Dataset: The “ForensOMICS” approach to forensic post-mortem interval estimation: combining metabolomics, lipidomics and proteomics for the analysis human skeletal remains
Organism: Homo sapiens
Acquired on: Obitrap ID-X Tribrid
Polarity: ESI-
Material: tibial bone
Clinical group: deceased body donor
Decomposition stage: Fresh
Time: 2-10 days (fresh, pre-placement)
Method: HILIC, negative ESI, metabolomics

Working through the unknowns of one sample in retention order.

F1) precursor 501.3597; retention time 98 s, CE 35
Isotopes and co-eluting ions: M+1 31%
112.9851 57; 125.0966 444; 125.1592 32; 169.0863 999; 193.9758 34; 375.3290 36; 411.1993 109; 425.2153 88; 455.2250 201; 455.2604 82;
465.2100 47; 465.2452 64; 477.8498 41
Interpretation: Ranked ion formulas (unconfirmed): C31H49O5- (41% of fragment height). If right, neutral C31H50O5, [M-H]-. Under C31H49O5-: assigned ions: 169.0863 C9H13O3-, 125.0966 C8H13O-. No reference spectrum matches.

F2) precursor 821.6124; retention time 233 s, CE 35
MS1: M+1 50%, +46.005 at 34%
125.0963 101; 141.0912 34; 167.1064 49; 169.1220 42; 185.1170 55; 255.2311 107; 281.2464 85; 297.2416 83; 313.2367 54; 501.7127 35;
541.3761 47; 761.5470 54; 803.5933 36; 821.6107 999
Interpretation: Likely formula C48H86O10 ([M-H]-, ion C48H85O10-). This scan alone may not settle the call.
Assigned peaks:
821.6107 = precursor
803.5933 = C48H83O9- loss of H2O
761.5470 = C45H77O9- loss of C3H8O
541.3761 = C30H53O8-
313.2367 = C18H33O4-
297.2416 = C18H33O3-
281.2464 = C18H33O2-
255.2311 = C16H31O2-
185.1170 = C10H17O3-
169.1220 = C10H17O2-
167.1064 = C10H15O2-
141.0912 = C8H13O2-
125.0963 = C8H13O-

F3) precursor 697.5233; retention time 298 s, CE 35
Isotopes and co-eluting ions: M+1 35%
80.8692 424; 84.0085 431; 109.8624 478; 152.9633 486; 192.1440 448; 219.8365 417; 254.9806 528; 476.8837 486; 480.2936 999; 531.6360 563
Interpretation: Reads as inorganic or metal-containing ion.

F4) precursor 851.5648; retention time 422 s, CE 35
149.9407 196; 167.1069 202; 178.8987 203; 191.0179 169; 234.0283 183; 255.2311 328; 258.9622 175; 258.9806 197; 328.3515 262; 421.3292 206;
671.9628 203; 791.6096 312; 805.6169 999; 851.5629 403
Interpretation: Best ion formula, uncertain: C44H84O13P-. This scan alone may not settle the call.

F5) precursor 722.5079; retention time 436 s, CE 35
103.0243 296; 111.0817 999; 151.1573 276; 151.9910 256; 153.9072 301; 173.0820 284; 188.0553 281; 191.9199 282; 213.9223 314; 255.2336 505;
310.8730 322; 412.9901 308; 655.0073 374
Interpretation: Ion formula C41H73NO7P-; adduct and structure open. This scan alone may not settle the call. The spectrum may be mixed.

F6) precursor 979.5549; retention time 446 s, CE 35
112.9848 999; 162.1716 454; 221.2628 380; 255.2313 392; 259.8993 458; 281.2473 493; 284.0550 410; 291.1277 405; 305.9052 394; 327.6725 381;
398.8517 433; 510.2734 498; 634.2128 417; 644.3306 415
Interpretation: No confident formula. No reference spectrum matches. The spectrum may be mixed.

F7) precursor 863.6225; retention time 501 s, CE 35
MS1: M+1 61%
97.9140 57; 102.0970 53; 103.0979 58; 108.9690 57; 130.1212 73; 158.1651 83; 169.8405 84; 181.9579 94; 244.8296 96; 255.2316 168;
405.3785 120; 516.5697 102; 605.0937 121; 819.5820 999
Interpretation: No confident formula. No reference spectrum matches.

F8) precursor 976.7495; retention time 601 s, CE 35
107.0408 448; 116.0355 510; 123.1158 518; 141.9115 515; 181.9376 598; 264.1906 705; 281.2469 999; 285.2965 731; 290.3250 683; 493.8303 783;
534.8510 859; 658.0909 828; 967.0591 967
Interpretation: Best ion formula, uncertain: C65H99O6-. What was isolated is the M+1 isotope of that ion.

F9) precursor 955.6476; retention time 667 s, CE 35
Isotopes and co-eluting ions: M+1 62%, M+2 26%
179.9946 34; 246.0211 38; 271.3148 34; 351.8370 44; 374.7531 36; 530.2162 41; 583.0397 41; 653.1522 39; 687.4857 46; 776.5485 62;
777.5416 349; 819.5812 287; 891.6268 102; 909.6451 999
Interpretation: Precursor loses CH2O2 to 909.6451, CH2O2 + H2O to 891.6268. No confident formula. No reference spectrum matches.

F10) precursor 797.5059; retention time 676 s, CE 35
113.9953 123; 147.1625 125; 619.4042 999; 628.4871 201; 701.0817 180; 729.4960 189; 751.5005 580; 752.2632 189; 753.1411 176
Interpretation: Precursor loses CH2O2 to 751.5005. No confident formula. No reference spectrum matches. The spectrum may be mixed.
